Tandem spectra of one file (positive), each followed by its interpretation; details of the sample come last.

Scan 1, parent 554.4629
89.0604 100
133.0861 48
57.0708 31 C4H9+
71.0864 31 C5H11+
85.1019 22 C6H13+
177.1125 20
327.2015 11 C14H31O8+
537.4329 10
73.0656 6 C4H9O+
299.2945 6 C19H39O2+
117.0913 6 C6H13O2+
83.0862 6 C6H11+
97.1017 5 C7H13+
536.5016 5
[M+NH4]+ of C29H60O8; a weak lead is CCCCCCCCCCCCCCCOCCOCCOCCOCCOCCOCCOCCO or something close to it. Likely class: Organooxygen compounds. CE 27.5.
Structure candidates for C29H60O8 [M+NH4]+, most likely first: CCCCCCCCCCCCCCCOCCOCCOCCOCCOCCOCCOCCO, p=64%; not listed, p=36%

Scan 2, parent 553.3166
189.1639 100 C14H21+
145.1013 82 C11H13+
159.1170 78 C12H15+
187.1484 71 C14H19+
553.3166 69 precursor
119.0859 67 C9H11+
105.0704 53 C8H9+
133.1014 51 C10H13+
131.0858 40 C10H11+
107.0860 40 C8H11+
201.1640 37 C15H21+
173.1329 36 C13H17+
95.0861 31 C7H11+
157.1015 30 C12H13+
Best ion formula, uncertain: C33H45O7+. CE 27.5.

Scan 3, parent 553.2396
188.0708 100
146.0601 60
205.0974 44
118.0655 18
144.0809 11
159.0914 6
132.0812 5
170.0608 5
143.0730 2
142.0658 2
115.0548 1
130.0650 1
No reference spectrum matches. Formula candidates: C26H37N2O11+ (95% of fragment height). If C26H37N2O11+: fragment formulas: 205.0974 C11H13N2O2+, 188.0708 C11H10NO2+, 170.0608 C11H8NO+, 159.0914 C10H11N2+, 146.0601 C9H8NO+, 144.0809 C10H10N+, 132.0812 C9H10N+, 118.0655 C8H8N+. CE 27.5.

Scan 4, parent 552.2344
520.2082 100 C28H30N3O7+ loss of CH4O
339.1340 51 C19H19N2O4+
367.1290 32 C20H19N2O5+
355.1289 14 C19H19N2O5+
488.1823 13 C27H26N3O6+ loss of C2H8O2
279.1129 10 C17H15N2O2+
552.2346 10 precursor
327.1339 9 C18H19N2O4+
265.0974 9 C16H13N2O2+
138.0915 9 C8H12NO+
237.1023 9 C15H13N2O+
335.1025 8 C19H15N2O4+
166.0864 7 C9H12NO2+
283.1082 7 C16H15N2O3+
Likely formula C29H33N3O8 ([M+H]+, ion C29H34N3O8+). Likely class: Tetrapyrroles and derivatives. CE 27.5.

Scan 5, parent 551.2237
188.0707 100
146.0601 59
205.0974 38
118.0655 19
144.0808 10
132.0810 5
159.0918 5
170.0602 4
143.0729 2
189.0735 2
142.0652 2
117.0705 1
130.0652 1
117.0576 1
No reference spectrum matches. Formula candidates: C26H35N2O11+ (97% of fragment height). If C26H35N2O11+: main product ions: 205.0974 C11H13N2O2+, 188.0707 C11H10NO2+, 170.0602 C11H8NO+, 159.0918 C10H11N2+, 146.0601 C9H8NO+, 144.0808 C10H10N+, 132.0810 C9H10N+, 118.0655 C8H8N+. CE 27.5.

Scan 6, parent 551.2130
145.1014 100 C11H13+
215.1066 82 C14H15O2+
187.1118 81 C13H15O+
105.0703 79 C8H9+
205.1227 70 C13H17O2+
125.0602 67 C7H9O2+
97.0655 66 C6H9O+
173.0963 56 C12H13O+
143.0704 56 C7H11O3+
83.0499 53 C5H7O+
233.1178 53 C14H17O3+
109.0654 48 C7H9O+
371.0766 44
163.1120 41 C11H15O+
Best ion formula, uncertain: C27H35O12+. CE 27.5.

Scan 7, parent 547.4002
547.3995 100 precursor
81.0706 95 C6H9+
67.0551 92 C5H7+
95.0861 56 C7H11+
81.0343 52 C5H5O+
193.1226 48 C12H17O2+
211.1331 47 C12H19O3+
79.0550 44 C6H7+
93.0704 38 C7H9+
91.0549 37 C7H7+
83.0862 31 C6H11+
105.0705 29 C8H9+
95.0498 28 C6H7O+
55.0552 27 C4H7+
Best ion formula, uncertain: C33H55O6+. CE 27.5.

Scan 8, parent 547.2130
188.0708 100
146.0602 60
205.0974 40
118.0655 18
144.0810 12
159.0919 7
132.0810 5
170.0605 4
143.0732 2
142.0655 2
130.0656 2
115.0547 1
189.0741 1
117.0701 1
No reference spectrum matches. Formula candidates: C23H35N2O13+ (98% of fragment height). If C23H35N2O13+: fragments: 205.0974 C11H13N2O2+, 188.0708 C11H10NO2+, 170.0605 C11H8NO+, 159.0919 C10H11N2+, 146.0602 C9H8NO+, 144.0810 C10H10N+, 132.0810 C9H10N+, 118.0655 C8H8N+. CE 27.5.

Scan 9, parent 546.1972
264.1234 100 C14H18NO4+
123.0444 63 C7H7O2+
124.0761 29 C7H10NO+
121.0288 29 C7H5O2+
246.1129 20 C14H16NO3+
142.0864 12 C7H12NO2+
70.0660 8 C4H8N+
128.0708 3
81.0343 3
95.0498 3
139.0395 2
65.0395 2
137.0235 2
96.0813 2
Best ion formula, uncertain: C27H32NO11+. CE 27.5.

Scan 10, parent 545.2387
177.0548 100 C10H9O3+
133.0650 66 C9H9O+
145.0285 47 C9H5O2+
117.0338 18 C8H5O+
189.1275 16 C13H17O+
191.1432 11 C13H19O+
79.0549 9 C6H7+
89.0393 8 C7H5+
105.0703 7 C8H9+
149.0598 6 C9H9O2+
207.1384 5 C13H19O2+
103.0549 5 C8H7+
69.0345 4 C4H5O+
339.1068 4
Best ion formula, uncertain: C29H37O10+. CE 27.5.

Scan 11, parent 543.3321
543.3305 100 precursor
203.1432 75 C14H19O+
421.3105 49 C29H41O2+
119.0859 48 C9H11+
107.0860 46 C8H11+
95.0861 46 C7H11+
81.0707 43 C6H9+
105.0703 41 C8H9+
133.1014 34 C10H13+
67.0551 33 C5H7+
109.1016 30 C8H13+
145.1013 30 C11H13+
91.0548 29 C7H7+
93.0705 29 C7H9+
Likely formula C32H46O7 ([M+H]+, ion C32H47O7+). CE 27.5.

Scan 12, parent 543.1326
543.1326 100 precursor
381.0799 17 C15H18NaO10+
363.0697 1 C15H16NaO9+
112.8960 1
114.8936 1
439.5213 1
505.2933 1
232.2742 1
76.8858 1
153.1346 1
180.2296 1
Likely formula C21H28O15 ([M+Na]+, ion C21H28NaO15+). CE 27.5.

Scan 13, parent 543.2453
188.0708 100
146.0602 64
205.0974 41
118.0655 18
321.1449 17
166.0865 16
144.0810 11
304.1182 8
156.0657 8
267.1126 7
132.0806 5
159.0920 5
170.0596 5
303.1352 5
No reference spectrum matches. Formula candidates: C27H35N4O8+ (94% of fragment height). By mass alone: 159.0920 C10H11N2+, 156.0657 C7H10NO3+, 144.0810 C10H10N+, 118.0655 C8H8N+. CE 27.5.

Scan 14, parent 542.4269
89.0604 100 C4H9O2+
133.0861 53 C6H13O3+
57.0708 32 C4H9+
71.0864 24 C5H11+
85.1019 22 C6H13+
177.1124 19 C8H17O4+
73.0656 8 C4H9O+
243.2323 8 C15H31O2+
371.2278 7 C16H35O9+
525.3996 7 C27H57O9+ loss of NH3
87.0448 5 C4H7O2+
117.0913 5 C6H13O2+
287.2583 5 C17H35O3+
99.1175 4 C7H15+
[M+NH4]+ of C27H56O9; a weak lead is CCCCCCCCCCCOCCOCCOCCOCCOCCOCCOCCOCCO or something close to it. Likely class: Organooxygen compounds. CE 27.5.
Structure candidates for C27H56O9 [M+NH4]+, most likely first: CCCCCCCCCCCOCCOCCOCCOCCOCCOCCOCCOCCO, p=59%; not listed, p=41%

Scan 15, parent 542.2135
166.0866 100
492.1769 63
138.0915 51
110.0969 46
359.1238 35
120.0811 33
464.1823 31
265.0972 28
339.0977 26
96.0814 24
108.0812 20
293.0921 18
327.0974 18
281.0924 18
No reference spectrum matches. Formula candidates: C27H32N3O9+ (100% of fragment height). Top candidate: [M+H]+ of C27H31N3O9. If C27H32N3O9+: main product ions: 492.1769 C26H26N3O7+, 464.1823 C25H26N3O6+, 359.1238 C18H19N2O6+, 339.0977 C18H15N2O5+, 327.0974 C17H15N2O5+, 293.0921 C17H13N2O3+, 281.0924 C16H13N2O3+, 265.0972 C16H13N2O2+, 166.0866 C9H12NO2+, 138.0915 C8H12NO+, 120.0811 C8H10N+, 110.0969 C7H12N+, 108.0812 C7H10N+, 96.0814 C6H10N+. CE 27.5.

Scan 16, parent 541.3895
79.0550 100 C6H7+
93.0706 89 C7H9+
541.3900 81 precursor
67.0551 79 C5H7+
91.0549 72 C7H7+
81.0707 71 C6H9+
105.0704 51 C8H9+
95.0862 47 C7H11+
107.0861 35 C8H11+
147.1171 31 C11H15+
119.0860 29 C9H11+
171.1172 27 C13H15+
207.1385 27 C13H19O2+
95.0499 24 C6H7O+
Best ion formula, uncertain: C34H53O5+. CE 27.5.

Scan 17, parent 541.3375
81.0707 100 C6H9+
95.0862 91 C7H11+
85.0292 63 C4H5O2+
69.0707 50 C5H9+
109.1016 44 C8H13+
107.0861 43 C8H11+
93.0705 42 C7H9+
127.0393 40 C6H7O3+
69.0344 39 C4H5O+
67.0551 34 C5H7+
123.1171 32 C9H15+
81.0343 28 C5H5O+
121.1015 27 C9H13+
109.0289 26 C6H5O2+
Likely formula C29H48O9 ([M+H]+, ion C29H49O9+). CE 27.5.

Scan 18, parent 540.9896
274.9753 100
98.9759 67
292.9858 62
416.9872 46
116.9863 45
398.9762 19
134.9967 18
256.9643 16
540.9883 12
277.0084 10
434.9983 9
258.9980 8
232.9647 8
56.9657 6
Reads as inorganic or metal-containing ion. CE 27.5.

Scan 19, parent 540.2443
109.1016 100 C8H13+
153.1275 88 C10H17O+
135.1170 79 C10H15+
93.0705 37 C7H9+
85.0291 31 C4H5O2+
107.0860 21 C8H11+
95.0861 20 C7H11+
127.0392 20 C6H7O3+
105.0340 16 C7H5O+
257.1540 16 C17H21O2+
97.0290 16 C5H5O2+
87.0083 15 C3H3O3+
105.0189 15 C3H5O4+
69.0343 12 C4H5O+
Best ion formula, uncertain: C26H38NO11+. CE 27.5.

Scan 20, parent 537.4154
519.4044 100 C32H55O5+ loss of H2O
313.2735 65 C19H37O3+
93.0705 59 C7H9+
67.0551 57 C5H7+
79.0550 56 C6H7+
281.1744 49
91.0548 47 C7H7+
81.0705 40 C6H9+
147.1171 38 C11H15+
57.0709 35 C4H9+
95.0861 35 C7H11+
207.1380 31 C13H19O2+
171.1170 30 C13H15+
71.0864 29 C5H11+
Best ion formula, uncertain: C32H57O6+. CE 27.5.

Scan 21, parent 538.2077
167.0706 100 C9H11O3+
107.0496 84 C7H7O+
81.0343 63 C5H5O+
137.0600 49 C8H9O2+
151.0391 40 C8H7O3+
396.1447 24 C22H22NO6+
152.0426 20
290.1030 18 C15H16NO5+
145.0650 18 C10H9O+
175.0759 17 C11H11O2+
133.0652 17 C9H9O+
91.0550 17 C7H7+
300.1234 17 C17H18NO4+
520.1973 16 C29H30NO8+ loss of H2O
Likely formula C29H31NO9 ([M+H]+, ion C29H32NO9+). CE 27.5.

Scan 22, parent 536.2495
131.0493 100 C9H7O+
103.0547 31 C8H7+
227.1279 15 C12H19O4+
209.1174 9 C12H17O3+
85.0655 7 C5H9O+
293.1021 6 C15H17O6+
149.0598 5 C9H9O2+
191.1069 5 C12H15O2+
131.0858 4
149.0964 4
145.1014 2
167.1066 2
81.0341 2
107.0861 1
Best ion formula, uncertain: C27H38NO10+. CE 27.5.

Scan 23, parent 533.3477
79.0549 100 C6H7+
93.0705 90 C7H9+
67.0551 75 C5H7+
81.0706 67 C6H9+
121.1015 55 C9H13+
533.3478 52 precursor
91.0549 48 C7H7+
95.0861 40 C7H11+
135.1170 37 C10H15+
107.0860 37 C8H11+
145.1013 36 C11H13+
163.1120 35 C11H15O+
55.0551 31 C4H7+
105.0704 30 C8H9+
Best ion formula, uncertain: C31H49O7+. CE 27.5.

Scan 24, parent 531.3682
93.0705 100 C7H9+
79.0550 89 C6H7+
67.0551 85 C5H7+
81.0706 78 C6H9+
91.0548 64 C7H7+
513.3575 63 C32H49O5+ loss of H2O
105.0703 46 C8H9+
95.0860 45 C7H11+
307.2267 43 C19H31O3+
107.0859 33 C8H11+
147.1169 32 C11H15+
121.1014 31 C9H13+
281.1751 30 C16H25O4+
531.3730 28 precursor
Likely formula C32H50O6 ([M+H]+, ion C32H51O6+). CE 27.5.

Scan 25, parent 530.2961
70.0659 100 C4H8N+
112.0761 18 C6H10NO+
274.1287 14 C12H20NO6+
95.0497 10 C6H7O+
67.0551 7 C5H7+
530.2972 7 precursor
486.3068 6 C25H44NO8+ loss of CO2
121.1016 5 C9H13+
318.1180 5
107.0859 4
93.0706 4
69.0707 3
238.1079 3
256.1185 3
Best ion formula, uncertain: C26H44NO10+. CE 27.5.

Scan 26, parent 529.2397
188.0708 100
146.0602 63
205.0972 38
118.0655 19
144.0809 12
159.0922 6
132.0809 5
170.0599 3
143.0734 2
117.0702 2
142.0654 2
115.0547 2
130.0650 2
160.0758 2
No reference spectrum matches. Formula candidates: C24H37N2O11+ (88% of fragment height). By mass alone: 159.0922 C10H11N2+, 144.0809 C10H10N+, 132.0809 C9H10N+, 118.0655 C8H8N+. CE 27.5.

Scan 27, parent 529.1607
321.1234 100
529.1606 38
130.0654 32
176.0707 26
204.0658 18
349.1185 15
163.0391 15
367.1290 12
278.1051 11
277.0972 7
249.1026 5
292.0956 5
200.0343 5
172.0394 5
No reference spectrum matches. Formula candidates: C29H25N2O8+ (97% of fragment height). By mass alone: 130.0654 C9H8N+. CE 27.5.

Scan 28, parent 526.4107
67.0551 100 C5H7+
229.1435 71 C12H21O4+
89.0604 64
337.2739 62 C21H37O3+
109.1016 60 C8H13+
491.3735 53 C30H51O5+ loss of H2O + NH3
133.0861 44
81.0705 37 C6H9+
95.0861 30 C7H11+
327.2014 30
69.0708 21 C5H9+
173.1173 18 C9H17O3+
55.0551 18 C4H7+
83.0862 12 C6H11+
Best ion formula, uncertain: C30H56NO6+. CE 27.5.

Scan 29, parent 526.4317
89.0604 100
133.0862 73
71.0864 61 C5H11+
57.0708 60 C4H9+
85.1019 36 C6H13+
327.2014 28 C14H31O8+
177.1124 26
509.4070 17 C27H57O8+ loss of NH3
69.0708 9 C5H9+
117.0910 6 C6H13O2+
99.1174 6 C7H15+
69.9502 5
113.1329 5 C8H17+
315.2886 5
[M+NH4]+ of C27H56O8; a weak lead is CCCCCCCCCCCCCOCCOCCOCCOCCOCCOCCOCCO or something close to it. Likely class: Organooxygen compounds. CE 27.5.
Structure candidates for C27H56O8 [M+NH4]+, most likely first: CCCCCCCCCCCCCOCCOCCOCCOCCOCCOCCOCCO, p=68%; CC(C)CCCCCCCCCCOCCOCCOCCOCCOCCOCCOCCO, p=4%; not listed, p=28%

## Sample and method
Organism listed for the study: Perilla frutescens
Instrument: Q Exactive
Title: Reference metabolome of Perilla frutescens, several tissues, redundant spectra removed
